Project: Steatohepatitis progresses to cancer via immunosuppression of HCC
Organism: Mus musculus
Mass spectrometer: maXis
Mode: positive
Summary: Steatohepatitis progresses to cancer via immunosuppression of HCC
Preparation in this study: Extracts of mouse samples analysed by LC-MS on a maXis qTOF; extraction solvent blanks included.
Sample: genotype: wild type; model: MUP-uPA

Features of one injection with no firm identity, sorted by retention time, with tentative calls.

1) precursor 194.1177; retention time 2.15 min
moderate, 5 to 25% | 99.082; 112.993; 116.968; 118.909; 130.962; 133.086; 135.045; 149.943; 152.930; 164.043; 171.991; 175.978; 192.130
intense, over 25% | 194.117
Composition C11H16NO2+; not identified further. This scan alone may not settle the call.

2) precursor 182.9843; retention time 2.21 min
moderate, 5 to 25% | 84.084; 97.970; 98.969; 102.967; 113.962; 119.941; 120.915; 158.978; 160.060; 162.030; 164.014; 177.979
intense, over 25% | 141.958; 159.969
Reads as inorganic or metal-containing ion. Estimated probability 0.80.

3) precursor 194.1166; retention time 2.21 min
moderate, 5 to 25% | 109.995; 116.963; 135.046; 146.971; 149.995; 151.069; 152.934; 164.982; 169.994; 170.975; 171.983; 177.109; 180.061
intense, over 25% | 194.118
Tentative composition C11H16NO2+. This scan alone may not settle the call.

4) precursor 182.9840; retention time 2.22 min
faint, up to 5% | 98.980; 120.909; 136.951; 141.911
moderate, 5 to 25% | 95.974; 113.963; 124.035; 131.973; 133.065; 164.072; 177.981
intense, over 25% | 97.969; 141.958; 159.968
Reads as inorganic or metal-containing ion. Estimated probability 0.80.

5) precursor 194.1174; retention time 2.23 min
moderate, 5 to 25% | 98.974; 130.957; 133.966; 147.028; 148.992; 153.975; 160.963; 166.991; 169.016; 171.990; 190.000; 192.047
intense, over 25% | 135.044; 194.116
Tentative composition C11H16NO2+.

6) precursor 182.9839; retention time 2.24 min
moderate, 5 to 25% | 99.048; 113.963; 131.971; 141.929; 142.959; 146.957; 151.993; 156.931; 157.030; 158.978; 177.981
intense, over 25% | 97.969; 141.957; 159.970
Reads as inorganic or metal-containing ion. Estimated probability 0.80.

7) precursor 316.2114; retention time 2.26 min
faint, up to 5% | 124.118; 130.051 [C5H8NO3+]; 167.039; 192.987; 201.131; 214.150; 249.995; 292.062; 292.102; 300.250
moderate, 5 to 25% | 84.080 [C5H10N+]; 123.121
intense, over 25% | 102.092 [C5H12NO+]; 316.212 [precursor]
Ion C16H30NO5+, likely [M+H]+ of C16H29NO5; structure open. This scan alone may not settle the call. Estimated probability 0.85.
Possible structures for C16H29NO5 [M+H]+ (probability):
COC(=O)CCC(=O)OCCN1C(C)(C)CC(O)CC1(C)C: 9%
CC1(C)CC(OC(=O)CCCC(=O)O)CC(C)(C)N1CCO (in silico): 3%
other: 88%

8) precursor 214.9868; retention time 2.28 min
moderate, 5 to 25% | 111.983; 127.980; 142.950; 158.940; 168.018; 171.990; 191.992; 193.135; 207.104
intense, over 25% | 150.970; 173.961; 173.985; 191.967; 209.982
Reads as inorganic or metal-containing ion. This scan alone may not settle the call. Estimated probability 0.76.

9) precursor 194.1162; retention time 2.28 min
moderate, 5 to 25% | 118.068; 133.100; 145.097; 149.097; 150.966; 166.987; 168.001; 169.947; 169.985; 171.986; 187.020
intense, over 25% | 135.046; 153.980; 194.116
Tentative composition C11H16NO2+. This scan alone may not settle the call.

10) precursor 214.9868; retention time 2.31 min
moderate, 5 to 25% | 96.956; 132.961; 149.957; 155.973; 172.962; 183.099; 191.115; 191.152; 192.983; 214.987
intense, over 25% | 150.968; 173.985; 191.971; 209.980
Reads as inorganic or metal-containing ion. This scan alone may not settle the call. Estimated probability 0.75.

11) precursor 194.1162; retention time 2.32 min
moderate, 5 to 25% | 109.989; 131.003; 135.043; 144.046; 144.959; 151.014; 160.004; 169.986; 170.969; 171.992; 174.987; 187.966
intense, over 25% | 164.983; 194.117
Tentative composition C11H16NO2+. This scan alone may not settle the call.

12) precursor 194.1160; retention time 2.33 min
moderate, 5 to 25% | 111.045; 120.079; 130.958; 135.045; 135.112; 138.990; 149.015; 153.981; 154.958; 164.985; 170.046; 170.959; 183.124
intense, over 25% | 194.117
Composition C11H16NO2+; not identified further. This scan alone may not settle the call.

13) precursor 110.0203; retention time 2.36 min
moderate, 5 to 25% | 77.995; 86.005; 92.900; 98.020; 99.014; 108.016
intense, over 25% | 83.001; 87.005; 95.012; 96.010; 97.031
Reads as magnesium adduct ion (MgC2H7O2Na+). This scan alone may not settle the call. Estimated probability 0.80.

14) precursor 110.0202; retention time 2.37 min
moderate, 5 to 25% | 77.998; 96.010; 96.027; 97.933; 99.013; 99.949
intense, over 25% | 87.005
Reads as magnesium adduct ion (MgC2H7O2Na+). This scan alone may not settle the call. Estimated probability 0.80.

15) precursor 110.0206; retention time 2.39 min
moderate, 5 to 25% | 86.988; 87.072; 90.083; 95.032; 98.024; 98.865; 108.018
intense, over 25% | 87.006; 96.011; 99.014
No annotation.

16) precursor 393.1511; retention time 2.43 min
faint, up to 5% | 225.066 [C13H9N2O2+]; 311.098 [C12H15N4O6+ (C4H6N2 lost)]; 375.142 [C16H19N6O5+ (H2O lost)]
moderate, 5 to 25% | 217.091; 226.073 [C11H8N5O+]; 230.102; 240.086; 246.093; 329.181; 361.115; 381.885
intense, over 25% | 216.088; 300.106; 393.150 [precursor]
Tentatively COC(=O)NC(C(=O)OC)C(O)Cc1c(C)nc2n(C)c3nc[nH]c3c(=O)n12 (C16H20N6O6, [M+H]+). Estimated probability 0.60.
Possible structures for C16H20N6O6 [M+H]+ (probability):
COC(=O)NC(C(=O)OC)C(O)Cc1c(C)nc2n(C)c3nc[nH]c3c(=O)n12: 60%
COC(=O)NC(CC(O)c1c(C)nc2n(C)c3nc[nH]c3c(=O)n12)C(=O)OC (in silico): 3%
other: 37%

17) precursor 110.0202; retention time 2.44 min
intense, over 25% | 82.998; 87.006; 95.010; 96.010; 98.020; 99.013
Reads as magnesium adduct ion (MgC2H7O2Na+). This scan alone may not settle the call. Estimated probability 0.80.

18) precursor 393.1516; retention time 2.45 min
faint, up to 5% | 246.096 [C10H16NO6+]; 258.091
moderate, 5 to 25% | 149.022; 225.066 [C13H9N2O2+]; 240.088; 301.114; 329.189; 333.127 [C14H17N6O4+ (C2H4O2 lost)]; 347.191; 361.119; 375.137 [C16H19N6O5+ (H2O lost)]
intense, over 25% | 216.087; 300.108 [C14H14N5O3+ (C2H7NO3 lost)]; 393.148 [precursor]
Tentatively COC(=O)NC(C(=O)OC)C(O)Cc1c(C)nc2n(C)c3nc[nH]c3c(=O)n12 (C16H20N6O6, [M+H]+). This scan alone may not settle the call. Estimated probability 0.61.
Possible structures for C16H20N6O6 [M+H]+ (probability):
COC(=O)NC(C(=O)OC)C(O)Cc1c(C)nc2n(C)c3nc[nH]c3c(=O)n12: 61%
other: 39%

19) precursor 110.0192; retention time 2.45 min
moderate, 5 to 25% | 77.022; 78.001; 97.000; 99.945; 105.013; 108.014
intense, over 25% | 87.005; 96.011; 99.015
Reads as magnesium adduct ion (MgC2H7O2Na+). Estimated probability 0.81.

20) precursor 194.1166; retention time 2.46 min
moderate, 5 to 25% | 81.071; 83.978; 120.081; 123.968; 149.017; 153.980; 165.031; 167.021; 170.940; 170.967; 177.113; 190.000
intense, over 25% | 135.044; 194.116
Composition C11H16NO2+; not identified further. This scan alone may not settle the call.

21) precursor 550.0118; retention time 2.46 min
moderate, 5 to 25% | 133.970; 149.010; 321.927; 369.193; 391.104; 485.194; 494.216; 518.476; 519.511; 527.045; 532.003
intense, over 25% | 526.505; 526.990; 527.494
Neutral losses: H2O to 532.003.

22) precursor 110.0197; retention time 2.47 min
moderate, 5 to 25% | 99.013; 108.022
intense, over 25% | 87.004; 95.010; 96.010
Reads as magnesium adduct ion (MgC2H7O2Na+). This scan alone may not settle the call. Estimated probability 0.80.

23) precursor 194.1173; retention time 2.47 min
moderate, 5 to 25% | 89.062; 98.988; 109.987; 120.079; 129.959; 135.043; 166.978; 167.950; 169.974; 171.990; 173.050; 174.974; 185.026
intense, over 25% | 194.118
Composition C11H16NO2+; not identified further. This scan alone may not settle the call.

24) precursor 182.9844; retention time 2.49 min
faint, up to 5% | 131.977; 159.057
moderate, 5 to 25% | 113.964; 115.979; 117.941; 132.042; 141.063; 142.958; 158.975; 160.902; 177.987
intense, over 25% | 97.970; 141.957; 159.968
Reads as inorganic or metal-containing ion. Estimated probability 0.80.

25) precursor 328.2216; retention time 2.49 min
moderate, 5 to 25% | 81.073; 86.096 [C5H12N+]; 87.102; 157.102 [C12H13+]; 169.137; 196.011; 196.131 [C6H18N3O4+]; 212.171; 289.003; 311.197 [C16H27N2O4+ (NH3 lost)]
intense, over 25% | 116.071 [C5H10NO2+]; 213.159 [C11H21N2O2+]; 229.154 [C11H21N2O3+ (C5H9NO lost)]; 328.223 [precursor]
Composition C16H30N3O4+; not identified further. This scan alone may not settle the call. Estimated probability 0.93.
Possible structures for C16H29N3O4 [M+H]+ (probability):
Val-Leu-Pro, CC(C)CC(NC(=O)C(N)C(C)C)C(=O)N1CCCC1C(=O)O: 11%
Val-Ile-Pro, CCC(C)C(NC(=O)C(N)C(C)C)C(=O)N1CCCC1C(=O)O: 11%
Leu-Val-Pro, CC(C)CC(N)C(=O)NC(C(=O)N1CCCC1C(=O)O)C(C)C: 11%
Ile-Val-Pro, CCC(C)C(N)C(=O)NC(C(=O)N1CCCC1C(=O)O)C(C)C: 7%
other: 60%

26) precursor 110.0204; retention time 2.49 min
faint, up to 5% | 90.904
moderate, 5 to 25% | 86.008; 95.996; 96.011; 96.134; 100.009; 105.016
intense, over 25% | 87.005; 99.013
Reads as magnesium adduct ion (MgC2H7O2Na+). This scan alone may not settle the call. Estimated probability 0.80.

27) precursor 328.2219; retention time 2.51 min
moderate, 5 to 25% | 86.099; 115.087 [C5H11N2O+]; 196.131 [C6H18N3O4+]; 197.134 [C15H17+]; 213.120; 214.162; 227.099; 295.196; 311.193; 311.295
intense, over 25% | 116.071 [C5H10NO2+]; 213.158 [C11H21N2O2+]; 229.156 [C11H21N2O3+ (C5H9NO lost)]; 328.221 [precursor]
Composition C16H30N3O4+; not identified further. This scan alone may not settle the call. Estimated probability 0.92.
Possible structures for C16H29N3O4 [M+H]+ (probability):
Val-Ile-Pro, CCC(C)C(NC(=O)C(N)C(C)C)C(=O)N1CCCC1C(=O)O: 13%
Val-Leu-Pro, CC(C)CC(NC(=O)C(N)C(C)C)C(=O)N1CCCC1C(=O)O: 9%
Leu-Val-Pro, CC(C)CC(N)C(=O)NC(C(=O)N1CCCC1C(=O)O)C(C)C: 8%
Ile-Val-Pro, CCC(C)C(N)C(=O)NC(C(=O)N1CCCC1C(=O)O)C(C)C: 7%
other: 63%

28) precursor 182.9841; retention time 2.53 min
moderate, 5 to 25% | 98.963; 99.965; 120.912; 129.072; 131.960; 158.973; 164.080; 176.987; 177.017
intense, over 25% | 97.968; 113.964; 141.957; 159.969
Reads as inorganic or metal-containing ion. Estimated probability 0.80.

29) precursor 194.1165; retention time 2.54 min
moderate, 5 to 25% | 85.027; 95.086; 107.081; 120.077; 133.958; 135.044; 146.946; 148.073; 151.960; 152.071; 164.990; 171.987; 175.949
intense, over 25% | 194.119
Tentative composition C11H16NO2+. This scan alone may not settle the call.
